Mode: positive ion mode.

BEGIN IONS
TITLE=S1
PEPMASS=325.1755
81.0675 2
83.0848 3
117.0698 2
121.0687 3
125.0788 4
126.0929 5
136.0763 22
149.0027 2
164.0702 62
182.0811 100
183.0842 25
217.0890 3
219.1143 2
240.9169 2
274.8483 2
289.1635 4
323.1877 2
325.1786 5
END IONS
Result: Ion formula probably C16H25N2O5+. This ion alone may not settle the call. Retention 2.9 min.
Peaks:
- m/z 136.0763 C8H10NO+
- m/z 164.0702 C9H10NO2+
- m/z 182.0811 C9H12NO3+
- m/z 325.1786 C16H25N2O5+ (precursor)

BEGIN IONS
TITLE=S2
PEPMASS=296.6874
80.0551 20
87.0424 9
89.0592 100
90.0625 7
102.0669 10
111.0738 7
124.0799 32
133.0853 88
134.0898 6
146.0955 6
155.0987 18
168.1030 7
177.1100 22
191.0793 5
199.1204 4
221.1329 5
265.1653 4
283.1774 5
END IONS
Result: By mass alone: 89.0592 C4H9O2+. Often a marker: 89.0592 (polyethylene glycol unit); isomers are possible. No formula scored well. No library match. Retention 3.1 min.

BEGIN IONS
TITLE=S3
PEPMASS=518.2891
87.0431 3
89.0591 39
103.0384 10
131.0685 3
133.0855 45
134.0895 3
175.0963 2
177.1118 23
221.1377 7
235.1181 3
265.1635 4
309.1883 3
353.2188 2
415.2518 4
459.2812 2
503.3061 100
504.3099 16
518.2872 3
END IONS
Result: By mass alone: 103.0384 C4H7O3+, 89.0591 C4H9O2+. Often a marker: 89.0591 (polyethylene glycol unit); isomers are possible. No formula scored well. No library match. Retention 2.9 min.

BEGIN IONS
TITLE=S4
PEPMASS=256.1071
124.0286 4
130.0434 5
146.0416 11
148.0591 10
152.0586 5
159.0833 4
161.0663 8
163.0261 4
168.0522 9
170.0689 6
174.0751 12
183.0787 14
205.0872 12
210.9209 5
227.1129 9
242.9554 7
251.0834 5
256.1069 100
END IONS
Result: No formula scored well. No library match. Retention 2.9 min.

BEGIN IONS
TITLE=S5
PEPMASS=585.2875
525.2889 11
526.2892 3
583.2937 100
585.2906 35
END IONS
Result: Ion formula probably C24H50KO13+. This scan alone may not settle the call. Much of the strong signal is not assigned to this ion. Retention 3.0 min.

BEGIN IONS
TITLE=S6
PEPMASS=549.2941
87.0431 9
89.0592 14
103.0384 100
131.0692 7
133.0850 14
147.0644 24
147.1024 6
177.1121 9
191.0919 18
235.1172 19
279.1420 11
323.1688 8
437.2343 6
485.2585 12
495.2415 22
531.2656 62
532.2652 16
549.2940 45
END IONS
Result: Neutral losses: NH3 to 532.2652. By mass alone: 103.0384 C4H7O3+, 89.0592 C4H9O2+, 87.0431 C4H7O2+. No formula scored well. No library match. Retention 3.0 min.

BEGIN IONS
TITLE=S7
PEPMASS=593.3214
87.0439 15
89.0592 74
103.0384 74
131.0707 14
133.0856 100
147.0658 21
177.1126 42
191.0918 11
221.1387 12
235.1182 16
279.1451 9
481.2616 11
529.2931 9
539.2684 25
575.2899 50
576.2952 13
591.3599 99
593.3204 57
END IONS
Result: By mass alone: 131.0707 C6H11O3+, 103.0384 C4H7O3+, 89.0592 C4H9O2+, 87.0439 C4H7O2+. Often a marker: 89.0592 (polyethylene glycol unit); isomers are possible. No formula scored well. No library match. Retention 3.1 min.

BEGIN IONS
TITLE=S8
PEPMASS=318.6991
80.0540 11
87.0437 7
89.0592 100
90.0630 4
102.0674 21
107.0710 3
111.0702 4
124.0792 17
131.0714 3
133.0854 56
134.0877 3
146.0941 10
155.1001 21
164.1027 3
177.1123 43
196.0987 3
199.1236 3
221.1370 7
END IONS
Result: By mass alone: 89.0592 C4H9O2+, 87.0437 C4H7O2+. Often a marker: 89.0592 (polyethylene glycol unit); isomers are possible. No formula scored well. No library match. Retention 3.1 min.

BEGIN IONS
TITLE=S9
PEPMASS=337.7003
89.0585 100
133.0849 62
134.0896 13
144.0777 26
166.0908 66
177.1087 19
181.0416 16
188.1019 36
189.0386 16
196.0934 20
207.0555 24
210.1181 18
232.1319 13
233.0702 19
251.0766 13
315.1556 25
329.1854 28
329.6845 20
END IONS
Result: By mass alone: 89.0585 C4H9O2+. Often a marker: 89.0585 (polyethylene glycol unit); isomers are possible. No formula scored well. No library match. Retention 3.2 min.

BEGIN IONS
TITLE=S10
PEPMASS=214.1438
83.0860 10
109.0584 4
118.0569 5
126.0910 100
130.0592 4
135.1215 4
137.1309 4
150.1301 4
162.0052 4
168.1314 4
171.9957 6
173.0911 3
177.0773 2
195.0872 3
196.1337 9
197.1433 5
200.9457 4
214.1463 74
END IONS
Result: Ranked ion formulas (unconfirmed): C11H20NO3+, score 0.87. The first would be C11H19NO3 as [M+H]+. Assuming C11H20NO3+: fragment formulas: 196.1337 C11H18NO2+, 126.0910 C7H12NO+, 83.0860 C6H11+. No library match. Retention 2.9 min.

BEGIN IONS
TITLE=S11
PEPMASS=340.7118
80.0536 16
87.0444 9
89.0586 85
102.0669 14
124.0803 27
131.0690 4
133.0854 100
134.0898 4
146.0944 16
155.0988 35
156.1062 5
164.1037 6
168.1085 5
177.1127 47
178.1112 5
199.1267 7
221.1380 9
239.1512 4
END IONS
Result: By mass alone: 89.0586 C4H9O2+, 87.0444 C4H7O2+. Often a marker: 89.0586 (polyethylene glycol unit); isomers are possible. No formula scored well. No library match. Retention 3.2 min.

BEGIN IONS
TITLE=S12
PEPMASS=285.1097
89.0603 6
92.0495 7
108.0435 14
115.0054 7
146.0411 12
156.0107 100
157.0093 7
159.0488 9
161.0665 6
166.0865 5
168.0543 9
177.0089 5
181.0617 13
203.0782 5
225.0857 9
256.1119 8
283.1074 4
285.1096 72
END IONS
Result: Ion formula probably C15H18NaO4+. This scan alone may not settle the call. Retention 3.0 min.

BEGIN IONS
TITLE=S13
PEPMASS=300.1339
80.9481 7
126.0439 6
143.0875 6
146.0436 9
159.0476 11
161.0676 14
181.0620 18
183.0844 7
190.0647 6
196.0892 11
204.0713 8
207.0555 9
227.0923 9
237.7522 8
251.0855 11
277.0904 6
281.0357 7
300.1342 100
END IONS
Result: Composition C16H18N3O3+; not identified further. This scan alone may not settle the call. Retention 3.0 min.

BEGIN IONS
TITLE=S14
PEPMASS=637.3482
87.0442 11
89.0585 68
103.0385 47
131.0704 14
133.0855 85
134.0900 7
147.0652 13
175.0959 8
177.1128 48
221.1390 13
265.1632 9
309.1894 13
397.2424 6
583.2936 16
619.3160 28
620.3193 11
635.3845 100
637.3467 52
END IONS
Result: By mass alone: 131.0704 C6H11O3+, 103.0385 C4H7O3+, 89.0585 C4H9O2+, 87.0442 C4H7O2+. Often a marker: 89.0585 (polyethylene glycol unit); isomers are possible. No formula scored well. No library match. Retention 3.1 min.

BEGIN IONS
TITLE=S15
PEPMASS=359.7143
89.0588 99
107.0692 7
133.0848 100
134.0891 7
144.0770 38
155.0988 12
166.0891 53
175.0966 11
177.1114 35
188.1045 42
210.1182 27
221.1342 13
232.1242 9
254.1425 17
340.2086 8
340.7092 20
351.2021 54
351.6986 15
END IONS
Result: By mass alone: 107.0692 C4H11O3+, 89.0588 C4H9O2+. Often a marker: 89.0588 (polyethylene glycol unit); isomers are possible. No formula scored well. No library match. Retention 3.2 min.

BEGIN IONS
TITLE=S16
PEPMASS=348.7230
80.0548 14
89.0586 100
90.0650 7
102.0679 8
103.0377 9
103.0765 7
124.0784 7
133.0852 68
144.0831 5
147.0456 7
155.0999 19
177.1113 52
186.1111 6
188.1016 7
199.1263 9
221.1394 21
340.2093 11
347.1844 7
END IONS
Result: By mass alone: 103.0377 C4H7O3+, 89.0586 C4H9O2+. Often a marker: 89.0586 (polyethylene glycol unit); isomers are possible. No formula scored well. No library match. Retention 3.2 min.

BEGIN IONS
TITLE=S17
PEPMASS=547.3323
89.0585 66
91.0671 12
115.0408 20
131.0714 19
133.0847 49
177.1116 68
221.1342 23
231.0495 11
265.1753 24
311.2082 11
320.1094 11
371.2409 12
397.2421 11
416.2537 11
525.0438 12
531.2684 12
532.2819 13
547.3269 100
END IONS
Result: By mass alone: 89.0585 C4H9O2+. Often a marker: 89.0585 (polyethylene glycol unit); isomers are possible. No formula scored well. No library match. Retention 3.1 min.

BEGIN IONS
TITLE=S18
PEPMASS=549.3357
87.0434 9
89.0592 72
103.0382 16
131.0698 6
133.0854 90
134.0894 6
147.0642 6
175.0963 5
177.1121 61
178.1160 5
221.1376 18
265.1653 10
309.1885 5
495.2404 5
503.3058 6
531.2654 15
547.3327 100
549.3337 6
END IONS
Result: By mass alone: 103.0382 C4H7O3+, 89.0592 C4H9O2+, 87.0434 C4H7O2+. Often a marker: 89.0592 (polyethylene glycol unit); isomers are possible. No formula scored well. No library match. Retention 3.0 min.

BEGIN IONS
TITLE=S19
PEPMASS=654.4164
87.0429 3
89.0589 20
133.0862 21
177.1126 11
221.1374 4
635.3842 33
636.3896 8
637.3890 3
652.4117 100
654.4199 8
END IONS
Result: [M+NH4]+ of C28H58O15; best candidate, uncertain: HO-PEG14-OH, OCCOCCOCCOCCOCCOCCOCCOCCOCCOCCOCCOCCOCCOCCO. What was isolated is the M+2 isotope of that ion. Retention 3.2 min.

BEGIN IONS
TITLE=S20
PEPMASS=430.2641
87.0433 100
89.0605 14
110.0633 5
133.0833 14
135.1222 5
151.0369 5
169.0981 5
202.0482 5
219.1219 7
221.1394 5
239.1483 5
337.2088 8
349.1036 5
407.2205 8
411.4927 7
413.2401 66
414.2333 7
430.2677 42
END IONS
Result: Ion formula probably C18H40NO10+. This ion alone may not settle the call. Retention 3.0 min.
Peaks:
- m/z 87.0433 C4H7O2+
- m/z 89.0605 C4H9O2+
- m/z 219.1219 C10H19O5+
- m/z 239.1483 C10H23O6+
- m/z 414.2333 C17H36NO10+ loss of CH4
- m/z 430.2677 C18H40NO10+ (precursor)

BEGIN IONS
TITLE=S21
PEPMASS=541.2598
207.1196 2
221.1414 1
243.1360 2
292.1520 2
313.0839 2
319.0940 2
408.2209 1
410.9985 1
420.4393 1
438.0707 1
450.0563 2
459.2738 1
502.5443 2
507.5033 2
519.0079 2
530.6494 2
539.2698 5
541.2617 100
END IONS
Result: Ion formula probably C22H46KO12+. This scan alone may not settle the call. Retention 2.9 min.

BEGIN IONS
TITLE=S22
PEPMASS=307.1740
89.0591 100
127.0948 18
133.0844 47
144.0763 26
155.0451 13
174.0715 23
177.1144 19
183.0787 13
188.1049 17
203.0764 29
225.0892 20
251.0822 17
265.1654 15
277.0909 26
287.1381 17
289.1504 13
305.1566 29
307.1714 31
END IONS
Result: By mass alone: 89.0591 C4H9O2+. Often a marker: 89.0591 (polyethylene glycol unit); isomers are possible. No formula scored well. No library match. Retention 3.1 min.

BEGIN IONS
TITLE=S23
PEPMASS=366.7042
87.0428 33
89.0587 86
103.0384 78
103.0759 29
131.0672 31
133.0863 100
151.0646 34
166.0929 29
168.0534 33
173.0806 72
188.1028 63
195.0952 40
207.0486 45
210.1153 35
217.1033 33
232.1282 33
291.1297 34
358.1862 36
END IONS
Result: By mass alone: 133.0863 C6H13O3+, 103.0759 C5H11O2+, 103.0384 C4H7O3+, 89.0587 C4H9O2+. Often a marker: 133.0863 (polyethylene glycol unit), 89.0587 (polyethylene glycol unit); isomers are possible. No formula scored well. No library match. Retention 3.2 min.

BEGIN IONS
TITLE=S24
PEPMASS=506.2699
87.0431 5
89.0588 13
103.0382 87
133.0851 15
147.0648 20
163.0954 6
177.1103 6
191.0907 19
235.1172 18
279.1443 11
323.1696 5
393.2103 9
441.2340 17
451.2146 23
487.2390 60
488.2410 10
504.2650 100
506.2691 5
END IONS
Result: By mass alone: 103.0382 C4H7O3+, 89.0588 C4H9O2+, 87.0431 C4H7O2+. No formula scored well. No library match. Retention 2.9 min.

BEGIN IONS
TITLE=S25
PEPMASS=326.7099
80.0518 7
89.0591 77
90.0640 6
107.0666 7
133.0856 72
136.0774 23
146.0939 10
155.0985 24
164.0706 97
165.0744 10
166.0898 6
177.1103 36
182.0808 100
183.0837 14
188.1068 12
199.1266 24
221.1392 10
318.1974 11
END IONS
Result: By mass alone: 89.0591 C4H9O2+. Often a marker: 89.0591 (polyethylene glycol unit); isomers are possible. No formula scored well. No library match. Retention 3.1 min.

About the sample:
Species: Homo sapiens
Instrument: maXis
Study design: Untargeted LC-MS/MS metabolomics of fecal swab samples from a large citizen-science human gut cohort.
Material: feces
Extract: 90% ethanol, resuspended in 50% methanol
Project: AmericanGut3K dataset
Repository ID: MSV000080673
